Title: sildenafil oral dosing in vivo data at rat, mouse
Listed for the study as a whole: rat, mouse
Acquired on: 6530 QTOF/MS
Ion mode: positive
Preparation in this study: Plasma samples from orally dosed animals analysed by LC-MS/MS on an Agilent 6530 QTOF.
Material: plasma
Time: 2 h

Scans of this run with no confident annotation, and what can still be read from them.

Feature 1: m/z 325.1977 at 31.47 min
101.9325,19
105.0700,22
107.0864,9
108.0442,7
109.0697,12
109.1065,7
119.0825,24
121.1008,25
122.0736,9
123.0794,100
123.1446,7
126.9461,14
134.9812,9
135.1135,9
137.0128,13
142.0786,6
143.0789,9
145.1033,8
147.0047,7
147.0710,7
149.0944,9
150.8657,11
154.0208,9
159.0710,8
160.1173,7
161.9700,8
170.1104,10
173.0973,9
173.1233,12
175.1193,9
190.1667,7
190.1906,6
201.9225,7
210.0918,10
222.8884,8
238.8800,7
By mass alone: 121.1008 C9H13+, 107.0864 C8H11+, 105.0700 C8H9+.

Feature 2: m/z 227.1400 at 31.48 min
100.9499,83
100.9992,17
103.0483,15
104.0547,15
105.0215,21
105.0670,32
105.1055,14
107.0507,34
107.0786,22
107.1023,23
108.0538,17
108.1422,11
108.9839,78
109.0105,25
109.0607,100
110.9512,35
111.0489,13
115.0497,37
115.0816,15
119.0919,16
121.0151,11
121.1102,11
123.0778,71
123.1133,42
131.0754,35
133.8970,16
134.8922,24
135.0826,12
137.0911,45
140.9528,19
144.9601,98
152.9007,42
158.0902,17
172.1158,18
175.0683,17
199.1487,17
By mass alone: 115.0497 C4H7N2O2+.

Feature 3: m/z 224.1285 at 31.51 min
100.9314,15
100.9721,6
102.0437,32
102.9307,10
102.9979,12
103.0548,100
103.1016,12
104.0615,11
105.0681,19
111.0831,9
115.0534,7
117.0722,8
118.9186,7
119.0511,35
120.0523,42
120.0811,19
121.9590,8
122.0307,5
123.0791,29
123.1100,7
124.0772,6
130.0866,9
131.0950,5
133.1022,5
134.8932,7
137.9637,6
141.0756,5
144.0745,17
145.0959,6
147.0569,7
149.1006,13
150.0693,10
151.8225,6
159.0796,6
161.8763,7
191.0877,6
Composition C12H18NO3+; not identified further. Some main peaks are unassigned, so the spectrum may be mixed.

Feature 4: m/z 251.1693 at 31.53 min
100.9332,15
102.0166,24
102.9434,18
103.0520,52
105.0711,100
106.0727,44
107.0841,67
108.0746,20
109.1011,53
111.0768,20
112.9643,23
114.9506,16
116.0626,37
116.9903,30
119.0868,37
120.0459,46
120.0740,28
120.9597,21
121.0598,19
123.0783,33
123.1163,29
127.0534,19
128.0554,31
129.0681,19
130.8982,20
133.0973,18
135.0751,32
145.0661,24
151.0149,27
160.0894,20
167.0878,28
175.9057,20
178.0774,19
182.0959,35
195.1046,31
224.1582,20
Neutral losses: HCN to 224.1582.

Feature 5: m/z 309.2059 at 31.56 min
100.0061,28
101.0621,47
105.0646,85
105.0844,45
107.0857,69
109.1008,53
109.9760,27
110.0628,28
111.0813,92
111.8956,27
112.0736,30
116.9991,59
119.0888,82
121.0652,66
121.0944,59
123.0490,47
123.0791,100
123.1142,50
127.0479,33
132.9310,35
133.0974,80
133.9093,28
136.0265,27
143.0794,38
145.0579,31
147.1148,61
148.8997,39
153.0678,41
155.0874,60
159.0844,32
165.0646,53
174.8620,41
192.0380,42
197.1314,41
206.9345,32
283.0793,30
By mass alone: 121.0652 C8H9O+, 111.0813 C7H11O+, 109.1008 C8H13+, 107.0857 C8H11+.

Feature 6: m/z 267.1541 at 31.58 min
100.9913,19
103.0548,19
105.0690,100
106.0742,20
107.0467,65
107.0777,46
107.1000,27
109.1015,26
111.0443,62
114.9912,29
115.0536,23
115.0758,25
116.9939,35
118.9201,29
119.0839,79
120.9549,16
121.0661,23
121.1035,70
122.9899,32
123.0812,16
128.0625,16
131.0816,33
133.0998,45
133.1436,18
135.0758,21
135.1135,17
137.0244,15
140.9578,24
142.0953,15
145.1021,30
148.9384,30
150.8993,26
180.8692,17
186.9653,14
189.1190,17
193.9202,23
By mass alone: 145.1021 C11H13+, 131.0816 C5H11N2O2+, 115.0758 C6H11O2+, 109.1015 C8H13+, 103.0548 C8H7+.

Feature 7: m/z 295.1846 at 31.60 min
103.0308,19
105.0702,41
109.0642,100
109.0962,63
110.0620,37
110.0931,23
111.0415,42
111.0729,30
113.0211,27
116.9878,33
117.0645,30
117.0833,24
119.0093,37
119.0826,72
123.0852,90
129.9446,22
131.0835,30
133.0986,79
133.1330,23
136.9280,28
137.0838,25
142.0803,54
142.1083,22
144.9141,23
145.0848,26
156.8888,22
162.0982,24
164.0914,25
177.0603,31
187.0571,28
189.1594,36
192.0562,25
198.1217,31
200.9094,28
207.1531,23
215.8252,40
By mass alone: 142.1083 C5H12N5+, 133.1330 C6H17N2O+, 105.0702 C8H9+.

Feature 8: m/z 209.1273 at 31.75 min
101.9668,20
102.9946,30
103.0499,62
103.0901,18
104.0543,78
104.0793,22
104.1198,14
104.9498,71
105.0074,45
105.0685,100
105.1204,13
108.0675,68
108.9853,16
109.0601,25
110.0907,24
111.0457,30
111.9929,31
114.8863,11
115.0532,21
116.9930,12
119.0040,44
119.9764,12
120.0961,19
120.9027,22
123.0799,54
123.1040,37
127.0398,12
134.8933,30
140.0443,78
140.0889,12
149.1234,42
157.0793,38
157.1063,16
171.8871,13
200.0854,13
Possibly a dimer of the ion at 105.0685. By mass alone: 103.0499 C3H7N2O2+.

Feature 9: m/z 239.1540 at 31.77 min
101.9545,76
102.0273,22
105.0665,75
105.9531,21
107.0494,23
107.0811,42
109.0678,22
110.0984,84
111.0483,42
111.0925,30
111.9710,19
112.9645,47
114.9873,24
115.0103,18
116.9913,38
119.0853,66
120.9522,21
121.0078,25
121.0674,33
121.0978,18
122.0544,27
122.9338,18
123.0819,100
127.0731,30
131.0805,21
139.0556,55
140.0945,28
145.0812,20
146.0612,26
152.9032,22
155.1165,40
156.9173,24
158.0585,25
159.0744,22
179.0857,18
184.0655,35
By mass alone: 119.0853 C9H11+, 111.0925 C6H11N2+, 107.0811 C3H11N2O2+.

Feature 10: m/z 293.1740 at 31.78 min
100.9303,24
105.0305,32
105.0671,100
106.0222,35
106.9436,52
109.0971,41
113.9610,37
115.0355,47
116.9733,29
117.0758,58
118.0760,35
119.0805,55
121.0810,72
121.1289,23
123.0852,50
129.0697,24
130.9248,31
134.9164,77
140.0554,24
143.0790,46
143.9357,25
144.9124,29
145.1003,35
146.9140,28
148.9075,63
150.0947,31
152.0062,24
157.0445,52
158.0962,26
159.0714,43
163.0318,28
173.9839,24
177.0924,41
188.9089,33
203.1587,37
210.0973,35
By mass alone: 158.0962 C11H12N+, 129.0697 C10H9+, 119.0805 C4H11N2O2+.

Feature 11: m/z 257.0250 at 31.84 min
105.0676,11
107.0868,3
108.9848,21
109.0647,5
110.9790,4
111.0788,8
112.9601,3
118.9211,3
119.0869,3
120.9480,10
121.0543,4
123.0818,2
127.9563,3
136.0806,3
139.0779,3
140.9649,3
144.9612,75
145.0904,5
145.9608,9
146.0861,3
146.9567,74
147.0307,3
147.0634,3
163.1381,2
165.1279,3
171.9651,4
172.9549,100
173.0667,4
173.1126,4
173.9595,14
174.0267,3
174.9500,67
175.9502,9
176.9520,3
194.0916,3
Likely inorganic or metal-containing ion.

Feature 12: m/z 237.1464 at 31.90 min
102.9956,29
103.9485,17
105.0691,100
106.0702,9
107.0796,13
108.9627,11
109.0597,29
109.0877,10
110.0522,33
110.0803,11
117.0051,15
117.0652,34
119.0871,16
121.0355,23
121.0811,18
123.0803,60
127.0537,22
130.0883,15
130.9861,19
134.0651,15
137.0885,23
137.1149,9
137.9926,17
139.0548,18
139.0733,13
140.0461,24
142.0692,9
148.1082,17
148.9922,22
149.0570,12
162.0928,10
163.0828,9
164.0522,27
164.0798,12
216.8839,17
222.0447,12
Ion formula probably C12H22NaO3+. Some main peaks are unassigned, so the spectrum may be mixed.

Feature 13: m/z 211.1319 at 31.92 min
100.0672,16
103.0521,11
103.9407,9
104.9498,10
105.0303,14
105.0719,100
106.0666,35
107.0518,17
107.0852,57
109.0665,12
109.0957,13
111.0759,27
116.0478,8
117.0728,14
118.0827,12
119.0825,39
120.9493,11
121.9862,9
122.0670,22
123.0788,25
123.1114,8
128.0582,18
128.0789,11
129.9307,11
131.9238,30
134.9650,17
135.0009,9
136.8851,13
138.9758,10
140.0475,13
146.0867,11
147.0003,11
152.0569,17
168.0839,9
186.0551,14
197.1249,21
Neutral losses: C3H9N to 152.0569. By mass alone: 107.0852 C8H11+.

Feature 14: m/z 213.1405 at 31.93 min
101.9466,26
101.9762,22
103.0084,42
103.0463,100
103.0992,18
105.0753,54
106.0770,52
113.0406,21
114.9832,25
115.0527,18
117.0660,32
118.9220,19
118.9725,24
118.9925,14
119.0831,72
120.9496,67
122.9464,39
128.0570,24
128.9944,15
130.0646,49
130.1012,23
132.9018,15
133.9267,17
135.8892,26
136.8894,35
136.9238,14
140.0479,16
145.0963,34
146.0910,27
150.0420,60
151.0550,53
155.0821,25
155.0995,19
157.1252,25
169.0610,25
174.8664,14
Unassigned.

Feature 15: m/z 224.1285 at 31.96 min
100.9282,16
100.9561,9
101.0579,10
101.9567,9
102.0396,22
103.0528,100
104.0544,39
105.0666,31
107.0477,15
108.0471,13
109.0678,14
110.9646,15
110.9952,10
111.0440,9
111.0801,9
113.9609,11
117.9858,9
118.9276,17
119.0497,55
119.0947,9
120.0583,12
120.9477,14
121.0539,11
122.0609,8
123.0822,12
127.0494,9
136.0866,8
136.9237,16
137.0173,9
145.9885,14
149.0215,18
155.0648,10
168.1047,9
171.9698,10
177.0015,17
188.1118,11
Composition C12H18NO3+; not identified further. A better scan would help confirm this. Some main peaks are unassigned, so the spectrum may be mixed.

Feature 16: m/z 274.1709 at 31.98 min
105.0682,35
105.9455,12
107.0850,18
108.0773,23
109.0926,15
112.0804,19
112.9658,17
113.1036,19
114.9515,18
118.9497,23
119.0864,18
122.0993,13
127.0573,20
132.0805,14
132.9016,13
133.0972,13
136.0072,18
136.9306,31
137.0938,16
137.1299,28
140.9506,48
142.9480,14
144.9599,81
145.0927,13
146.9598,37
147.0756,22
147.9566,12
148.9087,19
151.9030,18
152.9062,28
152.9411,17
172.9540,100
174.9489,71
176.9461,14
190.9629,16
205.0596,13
Unknown.
